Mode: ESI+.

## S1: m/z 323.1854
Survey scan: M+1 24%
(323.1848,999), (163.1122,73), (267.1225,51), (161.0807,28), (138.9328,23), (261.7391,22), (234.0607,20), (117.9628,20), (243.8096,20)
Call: Ion formula probably C18H27O5+. This scan alone may not settle the call. (p = 0.80). tR 2.9 min. CE 23.
Peak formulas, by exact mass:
- 161.0807: C7H13O4+
- 163.1122: C11H15O+
- 267.1225: C14H19O5+
- 323.1848: C18H27O5+ precursor

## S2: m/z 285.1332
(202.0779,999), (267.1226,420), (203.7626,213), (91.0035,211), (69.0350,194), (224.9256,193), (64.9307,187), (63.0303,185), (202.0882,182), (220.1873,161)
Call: Composition C14H21O6+; not identified further. This scan alone may not settle the call. The spectrum may be mixed. tR 2.9 min. CE 23.

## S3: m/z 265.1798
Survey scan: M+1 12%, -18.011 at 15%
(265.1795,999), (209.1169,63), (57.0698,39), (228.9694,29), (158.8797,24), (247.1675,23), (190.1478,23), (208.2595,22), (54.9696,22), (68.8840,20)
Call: Ion formula probably C16H25O3+. tR 2.8 min. CE 23.

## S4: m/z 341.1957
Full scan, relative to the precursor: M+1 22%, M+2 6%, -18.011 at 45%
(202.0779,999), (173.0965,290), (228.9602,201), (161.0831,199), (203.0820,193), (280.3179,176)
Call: Ion formula probably C18H29O6+. Another ion of the same compound would help confirm this. Some main peaks are unassigned, so the spectrum may be mixed. tR 2.9 min. CE 23.

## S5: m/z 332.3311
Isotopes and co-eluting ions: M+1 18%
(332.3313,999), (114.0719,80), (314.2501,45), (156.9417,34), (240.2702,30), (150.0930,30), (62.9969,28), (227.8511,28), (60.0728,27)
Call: Ion formula probably C23H42N+. tR 2.8 min. CE 23.

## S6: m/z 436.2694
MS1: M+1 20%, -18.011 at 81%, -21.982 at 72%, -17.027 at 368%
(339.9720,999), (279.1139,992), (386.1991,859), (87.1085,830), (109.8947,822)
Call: Ion formula probably C24H38NO6+. Another ion of the same compound would help confirm this. Some main peaks are unassigned, so the spectrum may be mixed. tR 2.8 min. CE 23.

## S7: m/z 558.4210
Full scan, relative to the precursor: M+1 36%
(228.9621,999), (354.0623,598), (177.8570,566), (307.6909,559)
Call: Composition C27H60NO10+; not identified further. This scan alone may not settle the call. Some main peaks are unassigned, so the spectrum may be mixed. tR 2.8 min. CE 23.

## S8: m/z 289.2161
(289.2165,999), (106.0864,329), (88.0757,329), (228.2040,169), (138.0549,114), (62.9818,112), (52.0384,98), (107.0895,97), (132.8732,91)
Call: Ion formula probably C19H29O2+. This scan alone may not settle the call. The spectrum may be mixed. tR 2.9 min. CE 23.

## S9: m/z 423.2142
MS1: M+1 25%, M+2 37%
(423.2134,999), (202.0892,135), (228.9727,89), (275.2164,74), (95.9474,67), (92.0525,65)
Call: Ion formula probably C24H32NaO5+. Another ion of the same compound would help confirm this. tR 2.9 min. CE 23.

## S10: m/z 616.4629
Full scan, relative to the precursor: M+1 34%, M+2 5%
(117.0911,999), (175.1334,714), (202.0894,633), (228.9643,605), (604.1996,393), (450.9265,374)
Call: Composition C30H66NO11+; not identified further. This scan alone may not settle the call. Some main peaks are unassigned, so the spectrum may be mixed. tR 2.8 min. CE 23.

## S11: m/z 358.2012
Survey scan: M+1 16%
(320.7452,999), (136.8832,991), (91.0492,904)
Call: Ion formula probably C21H28NO4+. This scan alone may not settle the call. tR 2.9 min. CE 23.

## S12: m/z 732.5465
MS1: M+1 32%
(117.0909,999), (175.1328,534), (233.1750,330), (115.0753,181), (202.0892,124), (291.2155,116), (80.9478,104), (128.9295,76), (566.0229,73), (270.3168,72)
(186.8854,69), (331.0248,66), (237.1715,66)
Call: [M+NH4]+ of C36H74O13; best candidate, uncertain: PPG (12), CC(O)COC(C)COC(C)COC(C)COC(C)COC(C)COC(C)COC(C)COC(C)COC(C)COC(C)COC(C)CO. (p = 0.67). tR 2.8 min. CE 23.
Peak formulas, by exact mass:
- 115.0753: C6H11O2+
- 117.0909: C6H13O2+
- 175.1328: C9H19O3+
- 233.1750: C12H25O4+
Ranked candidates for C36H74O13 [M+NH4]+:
- PPG (12), CC(O)COC(C)COC(C)COC(C)COC(C)COC(C)COC(C)COC(C)COC(C)COC(C)COC(C)COC(C)CO (67%)
- none of these (33%)

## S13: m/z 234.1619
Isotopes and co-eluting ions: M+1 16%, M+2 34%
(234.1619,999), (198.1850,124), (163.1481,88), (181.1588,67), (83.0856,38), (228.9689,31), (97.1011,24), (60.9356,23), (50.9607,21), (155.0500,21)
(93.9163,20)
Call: Losses from the precursor: HCl to 198.1850. Formula candidates: C12H25ClNO+, score 0.08. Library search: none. tR 2.9 min. CE 23.

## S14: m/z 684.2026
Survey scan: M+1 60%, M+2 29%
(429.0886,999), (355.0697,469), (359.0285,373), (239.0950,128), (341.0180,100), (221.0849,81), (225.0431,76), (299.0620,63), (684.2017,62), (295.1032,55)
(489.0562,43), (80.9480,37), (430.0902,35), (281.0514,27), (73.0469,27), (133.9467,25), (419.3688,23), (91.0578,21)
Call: Reads as siloxane background ion. (p = 0.95). tR 2.9 min. CE 23.

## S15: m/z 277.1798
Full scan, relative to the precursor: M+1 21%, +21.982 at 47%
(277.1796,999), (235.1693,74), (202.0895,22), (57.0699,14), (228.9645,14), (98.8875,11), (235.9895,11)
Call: Ion formula probably C17H25O3+. (p = 0.73). tR 2.8 min. CE 23.
Peak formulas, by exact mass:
- 57.0699: C4H9+
- 235.1693: C15H23O2+
- 277.1796: C17H25O3+ precursor
Ranked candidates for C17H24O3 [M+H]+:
- (6-tert-butyl-2,2,4-trimethyl-3H-1-benzofuran-5-yl) acetate, CC(=O)Oc1c(C(C)(C)C)cc2c(c1C)CC(C)(C)O2 (11%)
- (3,6-ditert-butyl-2-formylphenyl) acetate, CC(=O)Oc1c(C(C)(C)C)ccc(C(C)(C)C)c1C=O (4%)
- (2,6-ditert-butyl-4-formylphenyl) acetate, CC(=O)Oc1c(C(C)(C)C)cc(C=O)cc1C(C)(C)C (4%)
- none of these (81%)

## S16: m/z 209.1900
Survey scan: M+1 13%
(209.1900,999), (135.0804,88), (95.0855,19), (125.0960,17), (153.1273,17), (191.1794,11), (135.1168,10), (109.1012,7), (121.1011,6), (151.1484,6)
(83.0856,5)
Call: Composition C14H25O+; not identified further. tR 2.8 min. CE 23.

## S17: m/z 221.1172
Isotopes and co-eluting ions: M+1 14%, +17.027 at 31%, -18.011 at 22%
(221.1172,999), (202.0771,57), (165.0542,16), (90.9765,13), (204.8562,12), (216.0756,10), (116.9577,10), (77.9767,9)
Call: Composition C13H17O3+; not identified further. This scan alone may not settle the call. tR 2.8 min. CE 23.

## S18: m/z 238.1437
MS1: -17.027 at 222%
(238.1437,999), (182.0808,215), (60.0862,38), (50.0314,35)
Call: Ion C13H20NO3+, likely [M+H]+ of C13H19NO3; structure open. (p = 0.74). tR 2.9 min. CE 23.
Peak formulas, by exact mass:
- 182.0808: C9H12NO3+
- 238.1437: C13H20NO3+ precursor

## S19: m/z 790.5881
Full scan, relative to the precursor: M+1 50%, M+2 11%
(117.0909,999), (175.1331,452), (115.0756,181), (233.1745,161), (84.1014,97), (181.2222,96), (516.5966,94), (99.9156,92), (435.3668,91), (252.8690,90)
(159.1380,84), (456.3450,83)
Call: [M+NH4]+ of C39H80O14, probably CC(O)COC(C)COC(C)COC(C)COC(C)COC(C)COC(C)COC(C)COC(C)COC(C)COC(C)COC(C)COC(C)CO. (p = 0.73). tR 2.9 min. CE 23.
Peak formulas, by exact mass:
- 115.0756: C6H11O2+
- 117.0909: C6H13O2+
- 159.1380: C9H19O2+
- 175.1331: C9H19O3+
- 233.1745: C12H25O4+
- 435.3668: C24H51O6+
Ranked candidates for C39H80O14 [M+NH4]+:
- CC(O)COC(C)COC(C)COC(C)COC(C)COC(C)COC(C)COC(C)COC(C)COC(C)COC(C)COC(C)COC(C)CO (73%)
- none of these (27%)

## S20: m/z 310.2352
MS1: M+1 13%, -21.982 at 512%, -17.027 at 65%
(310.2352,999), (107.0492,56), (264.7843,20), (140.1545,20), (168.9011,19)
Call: Composition C16H33NNaO3+; not identified further. Another ion of the same compound would help confirm this. tR 2.9 min. CE 23.

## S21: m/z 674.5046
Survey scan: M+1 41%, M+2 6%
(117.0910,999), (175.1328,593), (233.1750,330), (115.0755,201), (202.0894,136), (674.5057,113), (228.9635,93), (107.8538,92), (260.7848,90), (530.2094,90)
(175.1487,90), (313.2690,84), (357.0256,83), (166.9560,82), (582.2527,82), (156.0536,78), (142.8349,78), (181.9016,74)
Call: [M+NH4]+ of C33H68O12; best candidate, uncertain: PPG (11), CC(O)COC(C)COC(C)COC(C)COC(C)COC(C)COC(C)COC(C)COC(C)COC(C)COC(C)CO. (p = 0.67). tR 2.8 min. CE 23.
Peak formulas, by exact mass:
- 115.0755: C6H11O2+
- 117.0910: C6H13O2+
- 175.1328: C9H19O3+
- 175.1487: C13H19+
- 233.1750: C12H25O4+
- 674.5057: C33H72NO12+ precursor
Ranked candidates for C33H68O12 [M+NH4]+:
- PPG (11), CC(O)COC(C)COC(C)COC(C)COC(C)COC(C)COC(C)COC(C)COC(C)COC(C)COC(C)CO (67%)
- none of these (33%)

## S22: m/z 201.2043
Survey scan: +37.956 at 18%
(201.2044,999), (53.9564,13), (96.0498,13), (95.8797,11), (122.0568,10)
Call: Ion formula probably C12H26NO+. What was isolated is the M+1 isotope of that ion. tR 2.8 min. CE 23.

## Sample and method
Organism: Homo sapiens
Instrument: Thermo Orbitrap Exploris 240
Preparation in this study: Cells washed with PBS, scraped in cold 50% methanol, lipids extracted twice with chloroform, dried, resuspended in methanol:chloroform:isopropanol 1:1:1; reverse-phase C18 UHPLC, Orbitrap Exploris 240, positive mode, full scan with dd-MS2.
Treatment: HCMV infection (TB40/E-GFP)
Time: 72 hours post infection
Strain: HFF-hTERT fibroblasts
Material: cultured fibroblast cells
Title: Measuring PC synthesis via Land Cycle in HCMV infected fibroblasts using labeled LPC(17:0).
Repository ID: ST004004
